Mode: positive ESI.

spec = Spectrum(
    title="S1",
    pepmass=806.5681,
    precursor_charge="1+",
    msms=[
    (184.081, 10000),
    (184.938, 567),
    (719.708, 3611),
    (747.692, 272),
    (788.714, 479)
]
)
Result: Tentative composition C46H81NO8P+. tR 50.0 min.

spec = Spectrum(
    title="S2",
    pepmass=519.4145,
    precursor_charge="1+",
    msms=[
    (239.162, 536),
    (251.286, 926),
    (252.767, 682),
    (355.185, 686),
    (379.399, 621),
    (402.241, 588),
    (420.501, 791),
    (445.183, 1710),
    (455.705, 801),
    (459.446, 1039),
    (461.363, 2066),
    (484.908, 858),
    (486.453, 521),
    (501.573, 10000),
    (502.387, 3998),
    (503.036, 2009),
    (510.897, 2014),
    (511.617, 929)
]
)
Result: Tentative composition C31H55N2O4+. tR 49.4 min.

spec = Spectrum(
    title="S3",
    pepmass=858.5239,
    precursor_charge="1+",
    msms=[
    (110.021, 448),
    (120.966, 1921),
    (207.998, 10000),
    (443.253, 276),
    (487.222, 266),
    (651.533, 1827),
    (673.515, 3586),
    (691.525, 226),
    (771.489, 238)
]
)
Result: Tentatively the lipid PS 40:6 (C46H78NO10P, [M+Na]+). tR 49.8 min.
Assigned peaks: 110.021 C3H5NNaO2+; 207.998 C3H8NNaO6P+

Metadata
Sample origin: Mus musculus; MERS coronavirus
MS platform: LTQ Orbitrap Velos
This injection: time: day 7; dose: 5x10^4 pfu; material: lung; strain: C57BL/6J-hDPP4; method: lipidomics LC-MS/MS positive mode, LTQ Orbitrap Velos, HSS T3; treatment: icMERS-CoV MA1 infection, 5x10^4 pfu
Study: Mouse lung lipidome response to an icMERS coronavirus MM001
Tags: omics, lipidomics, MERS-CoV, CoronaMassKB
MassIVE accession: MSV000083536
